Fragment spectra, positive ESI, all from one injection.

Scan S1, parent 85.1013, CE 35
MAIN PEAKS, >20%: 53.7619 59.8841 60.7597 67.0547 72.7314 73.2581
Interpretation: Best ion formula, uncertain: C6H13+. A better scan would help confirm this. Much of the strong signal is not assigned to this ion. The spectrum may be mixed. RT = 177 s

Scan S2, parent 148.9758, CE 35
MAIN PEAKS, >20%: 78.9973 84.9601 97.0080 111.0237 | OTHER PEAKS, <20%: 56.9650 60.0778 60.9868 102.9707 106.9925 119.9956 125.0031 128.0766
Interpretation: Likely inorganic or metal-containing ion. A better scan would help confirm this. Estimated probability 0.78. The spectrum may be mixed. RT = 164 s

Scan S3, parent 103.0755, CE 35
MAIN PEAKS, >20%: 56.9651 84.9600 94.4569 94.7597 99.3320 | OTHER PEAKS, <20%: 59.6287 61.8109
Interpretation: The ion is C5H11O2+. A better scan would help confirm this. Much of the strong signal is not assigned to this ion. The spectrum may be mixed. RT = 172 s

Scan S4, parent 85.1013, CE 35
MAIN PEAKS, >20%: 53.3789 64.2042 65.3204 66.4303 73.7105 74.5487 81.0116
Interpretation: Best ion formula, uncertain: C6H13+. A better scan would help confirm this. Much of the strong signal is not assigned to this ion. The spectrum may be mixed. RT = 183 s

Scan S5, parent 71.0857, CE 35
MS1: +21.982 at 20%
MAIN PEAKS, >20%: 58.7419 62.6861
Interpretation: Best ion formula, uncertain: C5H11+. Possibly formed in the source. Much of the strong signal is not assigned to this ion. RT = 164 s

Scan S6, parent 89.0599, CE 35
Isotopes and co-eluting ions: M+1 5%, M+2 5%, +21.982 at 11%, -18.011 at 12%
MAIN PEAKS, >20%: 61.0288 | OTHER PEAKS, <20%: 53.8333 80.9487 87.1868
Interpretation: [M+H]+ of C4H8O2; best candidate, uncertain: Ethyl acetate, CCOC(C)=O. A better scan would help confirm this. Estimated probability 0.54. RT = 182 s.
Peaks: m/z 61.0288 C2H5O2+
Ranked candidates for C4H8O2 [M+H]+: 0.54 Ethyl acetate, CCOC(C)=O | 0.08 Isopropyl formate, CC(C)OC=O | 0.38 not listed

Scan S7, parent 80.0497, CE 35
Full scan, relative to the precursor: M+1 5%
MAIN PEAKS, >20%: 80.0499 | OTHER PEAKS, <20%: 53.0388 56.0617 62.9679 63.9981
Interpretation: The ion is C5H6N+. RT = 183 s

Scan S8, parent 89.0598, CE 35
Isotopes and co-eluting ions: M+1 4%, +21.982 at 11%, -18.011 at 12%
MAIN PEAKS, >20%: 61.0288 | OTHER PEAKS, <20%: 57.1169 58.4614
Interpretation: [M+H]+ of C4H8O2; best candidate, uncertain: Ethyl acetate, CCOC(C)=O. A better scan would help confirm this. Estimated probability 0.54. RT = 172 s.
Peaks: m/z 61.0288 C2H5O2+
Ranked candidates for C4H8O2 [M+H]+: 0.54 Ethyl acetate, CCOC(C)=O | 0.09 Isopropyl formate, CC(C)OC=O | 0.37 not listed

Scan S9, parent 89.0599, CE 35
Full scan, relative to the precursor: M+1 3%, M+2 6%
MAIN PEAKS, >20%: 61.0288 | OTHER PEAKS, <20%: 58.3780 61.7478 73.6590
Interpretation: [M+H]+ of C4H8O2; best candidate, uncertain: Ethyl acetate, CCOC(C)=O. A better scan would help confirm this. Estimated probability 0.54. RT = 177 s.
Peaks: m/z 61.0288 C2H5O2+
Ranked candidates for C4H8O2 [M+H]+: 0.54 Ethyl acetate, CCOC(C)=O | 0.07 Isopropyl formate, CC(C)OC=O | 0.04 1,3-Dioxane, C1COCOC1 | 0.35 not listed

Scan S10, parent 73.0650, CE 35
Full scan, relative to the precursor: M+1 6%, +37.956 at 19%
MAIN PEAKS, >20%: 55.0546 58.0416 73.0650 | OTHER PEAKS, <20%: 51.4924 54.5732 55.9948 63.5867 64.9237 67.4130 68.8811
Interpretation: Ion C4H9O+, likely [M+H]+ of C4H8O; structure open. Estimated probability 0.76. RT = 179 s.
Peaks: m/z 73.0650 C4H9O+ (precursor) | m/z 55.0546 C4H7+
Ranked candidates for C4H8O [M+H]+: 0.37 2-methylpropanal, CC(C)C=O | 0.17 Butanone, CCC(C)=O | 0.08 Butanal, CCCC=O | 0.38 not listed

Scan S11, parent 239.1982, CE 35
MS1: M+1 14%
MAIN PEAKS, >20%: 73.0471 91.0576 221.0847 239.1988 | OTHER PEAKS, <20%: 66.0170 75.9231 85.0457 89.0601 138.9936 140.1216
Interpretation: Likely siloxane background ion. A better scan would help confirm this. Estimated probability 0.93. RT = 180 s

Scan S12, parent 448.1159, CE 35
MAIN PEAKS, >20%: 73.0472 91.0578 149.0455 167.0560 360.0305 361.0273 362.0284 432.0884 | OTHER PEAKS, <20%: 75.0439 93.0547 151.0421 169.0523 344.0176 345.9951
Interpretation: Likely metal adduct ion. Estimated probability 0.89. RT = 167 s

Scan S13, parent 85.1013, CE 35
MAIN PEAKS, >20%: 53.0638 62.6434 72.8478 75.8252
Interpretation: Best ion formula, uncertain: C6H13+. A better scan would help confirm this. Much of the strong signal is not assigned to this ion. The spectrum may be mixed. RT = 172 s

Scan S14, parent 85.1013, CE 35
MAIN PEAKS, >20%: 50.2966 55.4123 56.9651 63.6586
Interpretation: Best ion formula, uncertain: C6H13+. A better scan would help confirm this. Much of the strong signal is not assigned to this ion. The spectrum may be mixed. RT = 167 s

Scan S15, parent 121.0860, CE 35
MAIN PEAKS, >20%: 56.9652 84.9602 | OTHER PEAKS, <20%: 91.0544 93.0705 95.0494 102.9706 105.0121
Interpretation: Best ion formula, uncertain: C5H13O3+. Another ion of the same compound would help confirm this. Much of the strong signal is not assigned to this ion. The spectrum may be mixed. RT = 177 s

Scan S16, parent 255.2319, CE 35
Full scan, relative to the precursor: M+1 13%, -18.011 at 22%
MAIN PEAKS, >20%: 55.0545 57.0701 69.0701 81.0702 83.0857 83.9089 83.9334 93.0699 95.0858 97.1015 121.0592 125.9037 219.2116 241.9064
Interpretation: Ion C16H31O2+, likely [M+H]+ of C16H30O2; structure open. Estimated probability 0.86. RT = 165 s.
Peaks: m/z 219.2116 C16H27+ | m/z 97.1015 C7H13+ | m/z 95.0858 C7H11+ | m/z 93.0699 C7H9+ | m/z 83.0857 C6H11+ | m/z 81.0702 C6H9+ | m/z 69.0701 C5H9+ | m/z 57.0701 C4H9+ | m/z 55.0545 C4H7+

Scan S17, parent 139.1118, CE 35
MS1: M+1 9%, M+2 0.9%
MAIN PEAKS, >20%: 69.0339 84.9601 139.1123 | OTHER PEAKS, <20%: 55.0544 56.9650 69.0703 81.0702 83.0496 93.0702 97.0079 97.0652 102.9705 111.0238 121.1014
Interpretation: Ion C9H15O+, likely [M+H]+ of C9H14O; structure open. Class: Organooxygen compounds. Estimated probability 0.84. RT = 173 s.
Peaks: m/z 139.1123 C9H15O+ (precursor) | m/z 121.1014 C9H13+ | m/z 97.0652 C6H9O+ | m/z 93.0702 C7H9+ | m/z 83.0496 C5H7O+ | m/z 81.0702 C6H9+ | m/z 69.0703 C5H9+ | m/z 69.0339 C4H5O+ | m/z 55.0544 C4H7+
Ranked candidates for C9H14O [M+H]+: 0.49 Isophorone, CC1=CC(=O)CC(C)(C)C1 | 0.09 3,4,5-trimethylcyclohex-2-en-1-one, CC1=CC(=O)CC(C)C1C | 0.05 3,5-dimethylcyclohept-2-en-1-one, CC1=CC(=O)CCC(C)C1 | 0.05 5-ethyl-3-methylcyclohex-2-en-1-one, CCC1CC(=O)C=C(C)C1 | 0.32 not listed

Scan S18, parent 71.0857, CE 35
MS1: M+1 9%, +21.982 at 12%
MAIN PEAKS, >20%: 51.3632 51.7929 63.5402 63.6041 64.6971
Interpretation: Best ion formula, uncertain: C5H11+. Possibly formed in the source. Much of the strong signal is not assigned to this ion. RT = 177 s

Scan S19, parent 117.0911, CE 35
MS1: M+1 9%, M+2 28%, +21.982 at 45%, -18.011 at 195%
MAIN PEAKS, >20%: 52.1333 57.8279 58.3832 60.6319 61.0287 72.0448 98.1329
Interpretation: Ion C6H13O2+, likely [M+H]+ of C6H12O2; structure open. Much of the strong signal is not assigned to this ion. RT = 181 s

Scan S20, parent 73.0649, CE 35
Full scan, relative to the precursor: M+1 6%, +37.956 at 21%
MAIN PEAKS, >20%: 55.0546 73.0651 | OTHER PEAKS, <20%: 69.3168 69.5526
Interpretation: The ion is C4H9O+. A better scan would help confirm this. Estimated probability 0.97. RT = 168 s.
Peaks: m/z 73.0651 C4H9O+ (precursor) | m/z 55.0546 C4H7+
Ranked candidates for C4H8O [M+H]+: 0.13 2-methylpropanal, CC(C)C=O | 0.06 Butanone, CCC(C)=O | 0.03 Butanal, CCCC=O | 0.78 not listed

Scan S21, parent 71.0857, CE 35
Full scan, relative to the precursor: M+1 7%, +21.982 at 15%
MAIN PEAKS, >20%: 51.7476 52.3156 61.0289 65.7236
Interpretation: Best ion formula, uncertain: C5H11+. Possibly formed in the source. Much of the strong signal is not assigned to this ion. RT = 172 s

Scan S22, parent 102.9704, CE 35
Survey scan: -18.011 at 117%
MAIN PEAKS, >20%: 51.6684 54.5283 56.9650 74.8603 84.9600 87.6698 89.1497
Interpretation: Likely inorganic or metal-containing ion. Estimated probability 0.80. RT = 174 s

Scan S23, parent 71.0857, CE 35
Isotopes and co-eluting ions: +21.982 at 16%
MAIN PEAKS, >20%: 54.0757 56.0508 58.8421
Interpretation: The ion is C5H11+. Possibly formed in the source. Much of the strong signal is not assigned to this ion. RT = 183 s

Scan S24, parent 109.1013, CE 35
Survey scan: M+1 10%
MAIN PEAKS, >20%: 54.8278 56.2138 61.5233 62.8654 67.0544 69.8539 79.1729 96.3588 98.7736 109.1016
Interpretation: The ion is C8H13+. A better scan would help confirm this. Much of the strong signal is not assigned to this ion. RT = 165 s

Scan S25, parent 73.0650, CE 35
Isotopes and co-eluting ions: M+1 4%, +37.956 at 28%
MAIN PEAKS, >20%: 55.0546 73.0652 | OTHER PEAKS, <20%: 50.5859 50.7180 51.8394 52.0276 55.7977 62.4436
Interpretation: The ion is C4H9O+. A better scan would help confirm this. RT = 163 s

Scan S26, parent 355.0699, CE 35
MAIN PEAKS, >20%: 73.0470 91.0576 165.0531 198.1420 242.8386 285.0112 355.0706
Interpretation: Likely siloxane background ion. Estimated probability 0.95. RT = 181 s

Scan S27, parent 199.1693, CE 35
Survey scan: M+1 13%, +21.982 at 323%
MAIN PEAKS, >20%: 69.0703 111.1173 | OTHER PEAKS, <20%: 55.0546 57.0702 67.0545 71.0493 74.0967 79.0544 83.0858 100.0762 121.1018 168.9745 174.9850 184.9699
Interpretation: Ion C12H23O2+, likely [M+H]+ of C12H22O2; structure open. Estimated probability 0.88. RT = 172 s.
Peaks: m/z 111.1173 C8H15+ | m/z 83.0858 C6H11+ | m/z 69.0703 C5H9+ | m/z 57.0702 C4H9+ | m/z 55.0546 C4H7+

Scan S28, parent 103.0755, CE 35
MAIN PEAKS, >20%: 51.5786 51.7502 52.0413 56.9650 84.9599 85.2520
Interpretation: Ion C5H11O2+, likely [M+H]+ of C5H10O2; structure open. Much of the strong signal is not assigned to this ion. The spectrum may be mixed. RT = 167 s

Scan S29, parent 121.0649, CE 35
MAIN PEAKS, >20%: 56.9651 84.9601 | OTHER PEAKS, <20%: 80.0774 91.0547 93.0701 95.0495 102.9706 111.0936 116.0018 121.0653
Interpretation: Best ion formula, uncertain: C8H9O+. This spectrum alone may not be enough to confirm it. Much of the strong signal is not assigned to this ion. The spectrum may be mixed. RT = 179 s

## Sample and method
Species: Vibrio cholerae
Mass spectrometer: Thermo Fusion Orbitrap
This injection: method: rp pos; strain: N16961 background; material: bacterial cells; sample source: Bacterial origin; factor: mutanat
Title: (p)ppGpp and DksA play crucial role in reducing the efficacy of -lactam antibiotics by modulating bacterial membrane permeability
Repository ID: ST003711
